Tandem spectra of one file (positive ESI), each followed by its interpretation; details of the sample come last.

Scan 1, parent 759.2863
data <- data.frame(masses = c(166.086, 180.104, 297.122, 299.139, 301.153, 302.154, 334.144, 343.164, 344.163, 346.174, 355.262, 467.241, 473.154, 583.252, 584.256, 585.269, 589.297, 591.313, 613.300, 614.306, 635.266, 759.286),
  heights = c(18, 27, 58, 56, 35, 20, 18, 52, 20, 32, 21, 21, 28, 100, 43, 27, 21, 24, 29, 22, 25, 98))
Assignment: Likely formula C39H42N4O12 ([M+H]+, ion C39H43N4O12+). A better scan would help confirm this. Estimated probability 0.87. Eluted at 388 s.
Peak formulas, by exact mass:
  m/z 166.086 C9H12NO2+
  m/z 297.122 C17H17N2O3+
  m/z 299.139 C17H19N2O3+
  m/z 301.153 C17H21N2O3+
  m/z 343.164 C19H23N2O4+
  m/z 346.174 C18H24N3O4+
  m/z 355.262 C24H35O2+
  m/z 473.154 C23H25N2O9+
  m/z 613.300 C35H41N4O6+
  m/z 759.286 precursor

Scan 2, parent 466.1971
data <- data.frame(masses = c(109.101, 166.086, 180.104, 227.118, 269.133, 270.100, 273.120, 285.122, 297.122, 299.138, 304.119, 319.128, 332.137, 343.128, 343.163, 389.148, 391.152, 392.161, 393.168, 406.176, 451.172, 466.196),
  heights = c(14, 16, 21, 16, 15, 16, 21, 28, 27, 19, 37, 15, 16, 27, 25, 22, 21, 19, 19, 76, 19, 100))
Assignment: Tentative composition C25H28N3O6+. Estimated probability 0.80. Eluted at 376 s.
Peak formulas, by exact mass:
  m/z 109.101 C8H13+
  m/z 166.086 C9H12NO2+
  m/z 227.118 C14H15N2O+
  m/z 270.100 C15H14N2O3+•
  m/z 273.120 C12H19NO6+•
  m/z 285.122 C16H17N2O3+
  m/z 297.122 C17H17N2O3+
  m/z 299.138 C17H19N2O3+
  m/z 304.119 C16H18NO5+
  m/z 319.128 C16H19N2O5+
  m/z 332.137 C20H18N3O2+
  m/z 343.128 C18H19N2O5+
  m/z 343.163 C19H23N2O4+
  m/z 389.148 C23H21N2O4+ (loss of C2H7NO2)
  m/z 391.152 C24H23O5+ (loss of CH5N3O)
  m/z 393.168 C24H25O5+ (loss of CH3N3O)
  m/z 406.176 C23H24N3O4+ (loss of C2H4O2)
  m/z 451.172 C24H25N3O6+•
  m/z 466.196 precursor

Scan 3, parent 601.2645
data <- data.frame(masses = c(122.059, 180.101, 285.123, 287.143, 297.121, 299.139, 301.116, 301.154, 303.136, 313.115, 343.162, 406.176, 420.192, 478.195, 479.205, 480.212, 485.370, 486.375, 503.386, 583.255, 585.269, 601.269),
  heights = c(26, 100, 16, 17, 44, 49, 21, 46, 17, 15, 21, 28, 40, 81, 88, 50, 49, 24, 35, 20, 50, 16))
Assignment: Tentative composition C33H37N4O7+. Estimated probability 0.80. Eluted at 360 s.
Peak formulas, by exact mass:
  m/z 180.101 C10H14NO2+
  m/z 285.123 C16H17N2O3+
  m/z 287.143 C21H19O+
  m/z 297.121 C17H17N2O3+
  m/z 299.139 C17H19N2O3+
  m/z 301.116 C16H17N2O4+
  m/z 301.154 C17H21N2O3+
  m/z 303.136 C21H19O2+
  m/z 478.195 C26H28N3O6+
  m/z 480.212 C26H30N3O6+
  m/z 583.255 C33H35N4O6+ (loss of H2O)
  m/z 601.269 precursor
Candidates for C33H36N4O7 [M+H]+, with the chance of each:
  C=CC1=C(C)C(=Cc2[nH]c(Cc3[nH]c(C=C4NC(=O)C(C)=C4C=C)c(C)c3CCC(=O)O)c(CCC(=O)O)c2C)[NH+]([O-])C1=O: 0.07
  C=CC1=C(C)C(=Cc2[nH]c(CC3=C(CCC(=O)O)C4(C)OC5(C=C4N3)NC(=O)C(C)=C5C=C)c(CCC(=O)O)c2C)NC1=O: 0.05
  C=CC1=C(C)C(=O)NC1=Cc1[nH]c(CC2=C(CCC(=O)O)C3(C)OC4(C=C3N2)NC(=O)C(C=C)=C4C)c(CCC(=O)O)c1C: 0.04
  something else: 0.84

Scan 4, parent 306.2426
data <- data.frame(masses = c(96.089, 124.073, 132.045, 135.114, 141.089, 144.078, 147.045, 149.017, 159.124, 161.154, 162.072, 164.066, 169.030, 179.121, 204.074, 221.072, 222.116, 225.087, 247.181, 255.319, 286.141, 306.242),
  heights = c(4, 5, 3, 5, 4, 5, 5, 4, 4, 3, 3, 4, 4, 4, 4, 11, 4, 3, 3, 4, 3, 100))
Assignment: Tentative composition C19H32NO2+. Eluted at 373 s.

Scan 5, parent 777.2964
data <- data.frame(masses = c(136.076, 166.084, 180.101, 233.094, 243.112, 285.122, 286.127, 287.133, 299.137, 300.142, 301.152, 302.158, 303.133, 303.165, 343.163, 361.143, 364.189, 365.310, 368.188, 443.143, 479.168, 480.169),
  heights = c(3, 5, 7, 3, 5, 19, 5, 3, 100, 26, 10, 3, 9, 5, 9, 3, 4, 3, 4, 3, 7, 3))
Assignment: Likely formula C39H44N4O13 ([M+H]+, ion C39H45N4O13+). Estimated probability 0.73. Eluted at 392 s.
Peak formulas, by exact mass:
  m/z 180.101 C10H14NO2+
  m/z 243.112 C14H15N2O2+
  m/z 285.122 C16H17N2O3+
  m/z 299.137 C17H19N2O3+
  m/z 301.152 C17H21N2O3+
  m/z 303.133 C16H19N2O4+
  m/z 303.165 C12H23N4O5+
  m/z 343.163 C19H23N2O4+
  m/z 364.189 C23H26NO3+

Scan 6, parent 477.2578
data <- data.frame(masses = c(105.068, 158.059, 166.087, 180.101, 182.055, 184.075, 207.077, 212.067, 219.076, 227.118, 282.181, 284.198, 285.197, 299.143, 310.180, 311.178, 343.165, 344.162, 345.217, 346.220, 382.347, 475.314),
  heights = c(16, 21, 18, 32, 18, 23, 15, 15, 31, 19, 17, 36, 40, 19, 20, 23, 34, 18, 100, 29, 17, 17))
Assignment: Likely formula C25H36N2O7 ([M+H]+, ion C25H37N2O7+). A better scan would help confirm this. Estimated probability 0.77. Eluted at 360 s.
Peak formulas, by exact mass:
  m/z 158.059 C10H8NO+
  m/z 180.101 C10H14NO2+
  m/z 184.075 C12H10NO+
  m/z 212.067 C10H12O5+•
  m/z 219.076 C11H11N2O3+
  m/z 227.118 C14H15N2O+
  m/z 282.181 C16H26O4+•
  m/z 284.198 C19H26NO+
  m/z 299.143 C22H19O+
  m/z 310.180 C20H24NO2+
  m/z 311.178 C24H23+
  m/z 343.165 C19H23N2O4+
  m/z 344.162 C23H22NO2+
  m/z 345.217 C20H29N2O3+

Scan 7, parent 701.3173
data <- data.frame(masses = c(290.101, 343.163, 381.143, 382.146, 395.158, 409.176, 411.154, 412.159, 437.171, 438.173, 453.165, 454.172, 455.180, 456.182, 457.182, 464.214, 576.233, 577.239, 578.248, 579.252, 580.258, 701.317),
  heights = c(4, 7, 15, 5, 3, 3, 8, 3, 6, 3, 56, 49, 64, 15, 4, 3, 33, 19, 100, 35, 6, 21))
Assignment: Likely formula C38H44N4O9 ([M+H]+, ion C38H45N4O9+). Estimated probability 0.82. Eluted at 397 s.
Peak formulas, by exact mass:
  m/z 343.163 C19H23N2O4+
  m/z 381.143 C21H21N2O5+
  m/z 411.154 C22H23N2O6+
  m/z 437.171 C24H25N2O6+
  m/z 453.165 C24H25N2O7+
  m/z 454.172 C24H26N2O7+•
  m/z 455.180 C24H27N2O7+
  m/z 576.233 C31H34N3O8+
  m/z 577.239 C33H37O9+
  m/z 578.248 C31H36N3O8+
  m/z 701.317 precursor
Candidates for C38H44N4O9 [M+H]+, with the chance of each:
  C=CC1=C(C)C(Cc2[nH]c(C3c4[nH]c(Cc5[nH]c(C=O)c(C)c5CCOC(=O)CC)c(C)c4C(=O)C3C(=O)OC)c(CCC(=O)O)c2C)NC1=O (in silico): 0.13
  something else: 0.87

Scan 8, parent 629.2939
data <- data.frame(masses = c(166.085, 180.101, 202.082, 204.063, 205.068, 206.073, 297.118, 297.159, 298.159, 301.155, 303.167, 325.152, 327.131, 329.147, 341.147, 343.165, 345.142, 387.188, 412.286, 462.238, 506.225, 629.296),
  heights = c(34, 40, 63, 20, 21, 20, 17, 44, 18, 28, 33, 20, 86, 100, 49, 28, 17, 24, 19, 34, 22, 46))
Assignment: Tentative composition C33H40F3N4O5+. Estimated probability 0.54. Eluted at 362 s.
Peak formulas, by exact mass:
  m/z 166.085 C9H12NO2+
  m/z 202.082 C7H12N3O4+
  m/z 204.063 C9H9F3NO+
  m/z 205.068 C6H12F3O4+
  m/z 629.296 precursor
Candidates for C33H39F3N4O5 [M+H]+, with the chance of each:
  COc1ccc(NC(=O)Nc2ccc3c(c2)CC(=O)N(C(C)CO)CC(C)C(CN(C)Cc2ccc(C(F)(F)F)cc2)O3)cc1: 0.10
  something else: 0.90

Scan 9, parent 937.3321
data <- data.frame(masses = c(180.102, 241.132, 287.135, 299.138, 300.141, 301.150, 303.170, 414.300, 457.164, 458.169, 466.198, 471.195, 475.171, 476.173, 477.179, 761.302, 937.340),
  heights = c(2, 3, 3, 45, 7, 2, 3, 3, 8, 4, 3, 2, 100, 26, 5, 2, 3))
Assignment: Tentatively Bilirubin diglucuronide, C=CC1=C(C)C(=Cc2[nH]c(Cc3[nH]c(C=C4NC(=O)C(C)=C4C=C)c(C)c3CCC(=O)OC3OC(C(=O)O)C(O)C(O)C3O)c(CCC(=O)OC3OC(C(=O)O)C(O)C(O)C3O)c2C)NC1=O or a related isomer (C45H52N4O18, [M+H]+). Class: Tetrapyrroles and derivatives. Estimated probability 0.52. Eluted at 392 s.
Peak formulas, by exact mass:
  m/z 299.138 C17H19N2O3+
  m/z 475.171 C23H27N2O9+
  m/z 937.340 precursor
Candidates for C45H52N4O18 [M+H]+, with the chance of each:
  Bilirubin diglucuronide, C=CC1=C(C)C(=Cc2[nH]c(Cc3[nH]c(C=C4NC(=O)C(C)=C4C=C)c(C)c3CCC(=O)OC3OC(C(=O)O)C(O)C(O)C3O)c(CCC(=O)OC3OC(C(=O)O)C(O)C(O)C3O)c2C)NC1=O: 0.30
  C=CC1=C(C)C(OC(=O)C2OC(O)C(O)C(O)C2O)=NC1=Cc1[nH]c(Cc2[nH]c(C=C3N=C(OC(=O)C4OC(O)C(O)C(O)C4O)C(C=C)=C3C)c(C)c2CCC(=O)O)c(CCC(=O)O)c1C: 0.04
  something else: 0.66

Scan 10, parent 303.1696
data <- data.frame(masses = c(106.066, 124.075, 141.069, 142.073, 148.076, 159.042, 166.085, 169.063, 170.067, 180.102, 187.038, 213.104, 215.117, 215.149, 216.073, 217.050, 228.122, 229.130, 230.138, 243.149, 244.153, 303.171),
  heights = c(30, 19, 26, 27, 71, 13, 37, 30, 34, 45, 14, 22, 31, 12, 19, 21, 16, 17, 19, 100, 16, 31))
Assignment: Tentative composition C17H23N2O3+. Estimated probability 0.67. Eluted at 389 s.
Peak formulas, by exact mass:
  m/z 106.066 C7H8N+
  m/z 124.075 C7H10NO+
  m/z 141.069 C11H9+
  m/z 148.076 C9H10NO+
  m/z 166.085 C9H12NO2+
  m/z 170.067 C7H10N2O3+•
  m/z 180.102 C10H14NO2+
  m/z 187.038 C11H7O3+
  m/z 215.117 C13H15N2O+ (loss of C4H8O2)
  m/z 243.149 C15H19N2O+ (loss of C2H4O2)
  m/z 303.171 precursor

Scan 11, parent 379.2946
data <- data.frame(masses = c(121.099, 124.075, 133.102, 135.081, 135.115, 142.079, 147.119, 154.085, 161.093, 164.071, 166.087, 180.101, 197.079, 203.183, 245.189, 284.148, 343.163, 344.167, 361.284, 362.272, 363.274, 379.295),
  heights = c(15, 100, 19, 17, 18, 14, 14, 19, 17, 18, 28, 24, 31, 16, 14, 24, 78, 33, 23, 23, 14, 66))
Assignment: Tentative composition C22H39N2O3+. Some main peaks are unassigned, so the spectrum may be mixed. Eluted at 379 s.

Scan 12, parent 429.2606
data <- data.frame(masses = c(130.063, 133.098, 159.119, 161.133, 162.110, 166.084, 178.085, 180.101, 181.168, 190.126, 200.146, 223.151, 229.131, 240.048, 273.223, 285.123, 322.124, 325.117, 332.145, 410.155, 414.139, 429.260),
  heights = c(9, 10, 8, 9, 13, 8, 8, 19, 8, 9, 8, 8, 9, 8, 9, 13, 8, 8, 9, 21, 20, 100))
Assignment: Tentative composition C24H38NaO5+. A better scan would help confirm this. Eluted at 399 s.

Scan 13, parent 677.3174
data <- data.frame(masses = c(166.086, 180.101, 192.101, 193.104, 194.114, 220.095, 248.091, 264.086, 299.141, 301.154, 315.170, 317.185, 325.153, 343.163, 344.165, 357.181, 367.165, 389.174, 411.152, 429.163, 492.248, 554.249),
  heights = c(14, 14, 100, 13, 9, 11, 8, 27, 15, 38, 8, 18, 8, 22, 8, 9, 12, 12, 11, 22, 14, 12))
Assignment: Tentative composition C36H45N4O9+. Estimated probability 0.68. Eluted at 367 s.
Peak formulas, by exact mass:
  m/z 166.086 C9H12NO2+
  m/z 180.101 C10H14NO2+
  m/z 192.101 C11H14NO2+
  m/z 220.095 C10H12N4O2+•
  m/z 248.091 C13H14NO4+
  m/z 264.086 C13H14NO5+
  m/z 301.154 C17H21N2O3+
  m/z 315.170 C18H23N2O3+
  m/z 317.185 C18H25N2O3+
  m/z 325.153 C19H21N2O3+
  m/z 343.163 C19H23N2O4+
  m/z 357.181 C20H25N2O4+
  m/z 367.165 C21H23N2O4+
  m/z 389.174 C25H25O4+
  m/z 411.152 C22H23N2O6+
  m/z 429.163 C22H25N2O7+
  m/z 492.248 C28H34N3O5+

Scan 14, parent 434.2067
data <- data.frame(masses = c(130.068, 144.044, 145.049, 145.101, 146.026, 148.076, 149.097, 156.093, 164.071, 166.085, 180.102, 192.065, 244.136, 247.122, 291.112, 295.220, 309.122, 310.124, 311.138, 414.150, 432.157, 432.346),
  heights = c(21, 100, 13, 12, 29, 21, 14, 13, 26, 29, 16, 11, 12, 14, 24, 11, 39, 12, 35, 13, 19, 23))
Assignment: Likely formula C25H27N3O4 ([M+H]+, ion C25H28N3O4+). A better scan would help confirm this. Estimated probability 0.70. Eluted at 368 s.
Peak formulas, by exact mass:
  m/z 144.044 C9H6NO+
  m/z 145.101 C11H13+
  m/z 148.076 C9H10NO+
  m/z 156.093 C12H12+•
  m/z 166.085 C9H12NO2+
  m/z 180.102 C10H14NO2+
  m/z 192.065 C10H10NO3+
  m/z 247.122 C17H15N2+
  m/z 291.112 C18H15N2O2+
  m/z 309.122 C18H17N2O3+
  m/z 311.138 C18H19N2O3+

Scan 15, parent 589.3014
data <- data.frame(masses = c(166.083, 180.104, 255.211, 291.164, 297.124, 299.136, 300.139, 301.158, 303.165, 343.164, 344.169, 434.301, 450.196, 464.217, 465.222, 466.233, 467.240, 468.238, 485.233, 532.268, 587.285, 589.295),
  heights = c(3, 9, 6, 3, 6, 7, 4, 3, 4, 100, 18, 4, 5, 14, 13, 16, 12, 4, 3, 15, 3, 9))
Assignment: Likely formula C33H40N4O6 ([M+H]+, ion C33H41N4O6+). Estimated probability 0.81. Eluted at 360 s.
Peak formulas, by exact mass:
  m/z 255.211 C19H27+
  m/z 343.164 C19H23N2O4+
  m/z 464.217 C26H30N3O5+
  m/z 465.222 C26H31N3O5+•
  m/z 466.233 C26H32N3O5+
  m/z 467.240 C28H35O6+
  m/z 532.268 C32H38NO6+ (loss of CH3N3)
  m/z 589.295 precursor
Candidates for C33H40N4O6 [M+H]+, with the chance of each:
  C=CC1=C(C)C(CC2=NC(=Cc3[nH]c(CC4NC(=O)C(C)=C4CC)c(C)c3CCC(=O)O)C(CCC(=O)O)=C2C)NC1=O: 0.41
  C=CC1=C(C)C(=O)NC1CC1=NC(=Cc2[nH]c(CC3NC(=O)C(CC)=C3C)c(C)c2CCC(=O)O)C(CCC(=O)O)=C1C: 0.08
  something else: 0.51

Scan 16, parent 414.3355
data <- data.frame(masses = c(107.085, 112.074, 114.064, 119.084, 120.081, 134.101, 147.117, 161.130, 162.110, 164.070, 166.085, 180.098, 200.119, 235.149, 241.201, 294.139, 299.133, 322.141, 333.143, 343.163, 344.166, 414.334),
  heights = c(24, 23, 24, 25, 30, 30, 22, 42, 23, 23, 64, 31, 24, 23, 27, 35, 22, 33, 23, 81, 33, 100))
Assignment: Tentative composition C27H44NO2+. A better scan would help confirm this. Some main peaks are unassigned, so the spectrum may be mixed. Eluted at 357 s.

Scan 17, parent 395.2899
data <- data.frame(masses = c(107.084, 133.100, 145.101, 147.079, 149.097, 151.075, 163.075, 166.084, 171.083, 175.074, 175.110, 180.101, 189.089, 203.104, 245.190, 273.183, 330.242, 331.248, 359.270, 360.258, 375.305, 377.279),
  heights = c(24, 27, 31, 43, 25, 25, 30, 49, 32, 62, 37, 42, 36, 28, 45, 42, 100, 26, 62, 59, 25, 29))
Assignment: Tentative composition C22H39N2O4+. The call may need more than this one scan. Eluted at 379 s.

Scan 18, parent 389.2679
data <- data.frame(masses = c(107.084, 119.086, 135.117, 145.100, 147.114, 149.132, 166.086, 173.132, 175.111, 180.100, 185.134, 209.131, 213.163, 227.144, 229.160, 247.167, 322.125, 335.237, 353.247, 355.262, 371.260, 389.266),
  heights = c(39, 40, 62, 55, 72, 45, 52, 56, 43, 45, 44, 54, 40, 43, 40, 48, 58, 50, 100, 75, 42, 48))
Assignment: Ion formula C24H37O4+; adduct and structure open. Eluted at 370 s.

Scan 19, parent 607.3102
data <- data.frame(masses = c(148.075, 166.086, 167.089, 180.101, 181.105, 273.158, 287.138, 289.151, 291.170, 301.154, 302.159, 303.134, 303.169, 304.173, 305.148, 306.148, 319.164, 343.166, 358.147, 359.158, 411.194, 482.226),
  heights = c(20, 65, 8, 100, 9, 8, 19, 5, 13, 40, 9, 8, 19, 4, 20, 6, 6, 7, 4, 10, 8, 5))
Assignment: Likely formula C33H42N4O7 ([M+H]+, ion C33H43N4O7+). Class: Tetrapyrroles and derivatives. Estimated probability 0.86. Eluted at 383 s.
Peak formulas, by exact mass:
  m/z 148.075 C9H10NO+
  m/z 166.086 C9H12NO2+
  m/z 180.101 C10H14NO2+
  m/z 273.158 C16H21N2O2+
  m/z 287.138 C16H19N2O3+
  m/z 291.170 C16H23N2O3+
  m/z 301.154 C17H21N2O3+
  m/z 303.134 C16H19N2O4+
  m/z 303.169 C17H23N2O3+
  m/z 305.148 C16H21N2O4+
  m/z 319.164 C17H23N2O4+
  m/z 359.158 C19H23N2O5+
  m/z 411.194 C28H27O3+
  m/z 482.226 C26H32N3O6+

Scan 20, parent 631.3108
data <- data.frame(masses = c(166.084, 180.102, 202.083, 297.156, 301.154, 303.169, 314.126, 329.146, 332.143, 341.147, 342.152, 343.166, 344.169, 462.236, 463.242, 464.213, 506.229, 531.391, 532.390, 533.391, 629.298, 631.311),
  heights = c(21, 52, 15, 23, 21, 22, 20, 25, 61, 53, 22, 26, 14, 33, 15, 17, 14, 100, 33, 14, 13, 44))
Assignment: Likely formula C33H44N4O7 ([M+Na]+, ion C33H44N4NaO7+). This ion alone may not settle the call. Estimated probability 0.70. Eluted at 365 s.
Peak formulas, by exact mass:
  m/z 166.084 C7H10N4O+•
  m/z 180.102 C10H14NO2+
  m/z 202.083 C10H13NNaO2+
  m/z 303.169 C17H23N2O3+
  m/z 344.169 C16H26NO7+
  m/z 464.213 C24H31N3NaO5+
  m/z 631.311 precursor

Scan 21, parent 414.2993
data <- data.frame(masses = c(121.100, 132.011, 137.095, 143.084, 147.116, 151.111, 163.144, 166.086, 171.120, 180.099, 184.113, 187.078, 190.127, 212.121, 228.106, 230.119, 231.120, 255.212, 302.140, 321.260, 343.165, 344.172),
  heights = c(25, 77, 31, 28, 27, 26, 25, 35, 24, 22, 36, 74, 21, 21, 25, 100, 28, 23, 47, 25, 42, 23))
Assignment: Tentative composition C24H41NNaO3+. This ion alone may not settle the call. Some main peaks are unassigned, so the spectrum may be mixed. Eluted at 390 s.

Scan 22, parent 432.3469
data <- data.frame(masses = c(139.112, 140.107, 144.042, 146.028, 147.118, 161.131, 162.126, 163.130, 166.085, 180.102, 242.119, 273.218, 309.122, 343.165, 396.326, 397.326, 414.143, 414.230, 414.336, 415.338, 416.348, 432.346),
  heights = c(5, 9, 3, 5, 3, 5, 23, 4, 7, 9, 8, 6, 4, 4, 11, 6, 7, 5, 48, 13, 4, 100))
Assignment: Likely formula C27H45NO3 ([M+H]+, ion C27H46NO3+). Class: Steroids and steroid derivatives. A better scan would help confirm this. Estimated probability 0.78. Eluted at 361 s.
Peak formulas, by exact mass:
  m/z 139.112 C9H15O+
  m/z 140.107 C8H14NO+
  m/z 161.131 C12H17+
  m/z 162.126 C11H16N+
  m/z 166.085 C9H12NO2+
  m/z 396.326 C27H42NO+ (loss of 2 H2O)
  m/z 414.336 C27H44NO2+ (loss of H2O)
  m/z 432.346 precursor
Candidates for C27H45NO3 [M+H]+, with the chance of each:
  CC(C)NC(=O)CCC(C)C1CCC2C3CCC4CC(O)CCC4(C)C3CC(=O)C12C: 0.35
  CC(C)NC1CC2C3CCC(C(C)CCC(=O)O)C3(C)CCC2C2(C)CCC(=O)CC12: 0.05
  CC(C)NC1CCC2(C)C(CC(=O)C3C2CCC2(C)C(C(C)CCC(=O)O)CCC32)C1: 0.04
  something else: 0.56

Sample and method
Organisms in the study include: Homo sapiens, Rattus norvegicus
MS platform: maXis
Preparation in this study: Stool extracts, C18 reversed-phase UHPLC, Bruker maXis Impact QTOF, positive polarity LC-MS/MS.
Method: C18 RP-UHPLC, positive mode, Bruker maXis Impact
Material: stool
Dataset: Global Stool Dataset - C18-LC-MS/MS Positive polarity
